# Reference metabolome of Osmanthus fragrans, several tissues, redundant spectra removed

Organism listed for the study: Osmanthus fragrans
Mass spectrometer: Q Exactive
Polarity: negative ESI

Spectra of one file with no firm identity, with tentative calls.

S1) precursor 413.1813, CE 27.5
[59.0137, 537] [C2H3O2-],
[71.0137, 175] [C3H3O2-],
[73.0293, 29],
[80.0268, 58],
[85.0294, 63] [C4H5O2-],
[89.0243, 133] [C3H5O3-],
[95.0139, 23],
[101.0243, 128] [C4H5O3-],
[113.0244, 112] [C5H5O3-],
[119.0346, 31],
[120.0580, 33],
[121.0656, 28],
[161.0457, 44] [C6H9O5-],
[173.0452, 36],
[179.0554, 47],
[189.1282, 214] [C13H17O-],
[195.1386, 200] [C12H19O2-],
[205.1237, 44] [C13H17O2-],
[207.1386, 380] [C13H19O2-],
[208.1414, 31],
[231.1385, 56],
[233.1178, 80],
[239.1283, 140],
[249.1129, 48] [C14H17O4- (C6H12O5 lost)],
[251.1283, 999],
[252.1315, 87],
[275.1279, 55],
[413.1805, 99] [C20H29O9- precursor]
ID: Ion C20H29O9-, likely [M-H]- of C20H30O9; structure open.

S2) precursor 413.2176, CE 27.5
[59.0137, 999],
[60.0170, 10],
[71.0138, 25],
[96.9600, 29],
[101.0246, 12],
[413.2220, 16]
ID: Ranked ion formulas (unconfirmed): C21H33O8-, score 0.53. Fragments with one fitting formula: 59.0137 C2H3O2-.

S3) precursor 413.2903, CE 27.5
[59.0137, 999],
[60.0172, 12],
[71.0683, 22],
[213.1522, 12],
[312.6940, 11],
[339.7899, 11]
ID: Ranked ion formulas (unconfirmed): C23H41O6-, score 0.52. Fragments with one fitting formula: 59.0137 C2H3O2-.

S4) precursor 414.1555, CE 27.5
[59.0137, 999] [C2H3O2-],
[75.0089, 29],
[88.0402, 54] [C3H6NO2-],
[107.0501, 28],
[119.0502, 33],
[122.0245, 31],
[137.0606, 543] [C8H9O2-],
[145.0532, 29],
[146.0609, 134] [C9H8NO-],
[146.0973, 38],
[149.0606, 95] [C9H9O2-],
[158.0610, 28],
[172.0765, 62] [C11H10NO-],
[174.0920, 310] [C11H12NO-],
[179.0707, 31],
[185.0716, 69],
[190.0871, 72] [C11H12NO2-],
[200.0712, 114],
[202.0870, 41] [C12H12NO2-],
[206.1182, 180],
[217.0738, 39],
[218.0816, 109],
[232.0975, 860],
[233.1013, 50],
[242.0935, 35],
[250.1078, 325],
[371.1495, 30],
[414.1552, 529] [C22H24NO7- precursor]
ID: Tentative composition C22H24NO7-.

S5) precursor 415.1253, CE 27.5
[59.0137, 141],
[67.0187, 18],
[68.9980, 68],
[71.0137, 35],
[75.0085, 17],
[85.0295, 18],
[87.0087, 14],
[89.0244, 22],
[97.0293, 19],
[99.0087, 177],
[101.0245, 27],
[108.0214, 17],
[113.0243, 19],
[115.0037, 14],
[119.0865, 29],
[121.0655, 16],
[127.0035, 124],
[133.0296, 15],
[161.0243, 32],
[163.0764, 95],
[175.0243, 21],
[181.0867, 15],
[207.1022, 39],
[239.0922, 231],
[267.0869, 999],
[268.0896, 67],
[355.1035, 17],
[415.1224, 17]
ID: Tentative composition C18H23O11-.

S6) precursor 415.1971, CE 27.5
[59.0137, 244] [C2H3O2-],
[69.0344, 15],
[70.8859, 17],
[71.0138, 124] [C3H3O2-],
[72.9926, 13],
[73.0292, 38],
[80.0267, 72],
[85.0295, 47] [C4H5O2-],
[89.0241, 100] [C3H5O3-],
[99.0451, 24],
[101.0243, 139] [C4H5O3-],
[113.0243, 33],
[119.0349, 28],
[133.0292, 18],
[135.0447, 34],
[161.0244, 42] [C9H5O3-],
[163.0609, 31],
[179.0345, 25],
[181.0715, 418] [C6H13O6-],
[189.1282, 207] [C13H17O-],
[207.1386, 90] [C13H19O2-],
[208.1419, 28],
[209.1447, 15],
[233.1183, 79] [C14H17O3- (C6H14O6 lost)],
[251.1284, 999],
[252.1314, 85],
[253.1357, 15],
[415.1966, 491] [C20H31O9- precursor]
ID: Ion C20H31O9-, likely [M-H]- of C20H32O9; structure open.

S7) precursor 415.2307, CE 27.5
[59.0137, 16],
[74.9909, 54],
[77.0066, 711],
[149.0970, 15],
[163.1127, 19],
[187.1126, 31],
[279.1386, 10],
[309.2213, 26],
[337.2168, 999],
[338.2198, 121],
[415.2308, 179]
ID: Composition C25H35O3S-; not identified further.

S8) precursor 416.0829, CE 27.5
[59.0137, 19],
[61.9882, 102],
[71.0137, 11],
[85.0294, 53] [C4H5O2-],
[87.0087, 12],
[93.0344, 19],
[127.0399, 14],
[135.0451, 13],
[161.0241, 15],
[173.0449, 13],
[191.0559, 999] [C7H11O6-],
[192.0595, 38],
[353.0871, 111],
[354.0911, 10]
ID: Tentative composition C16H18NO12-.
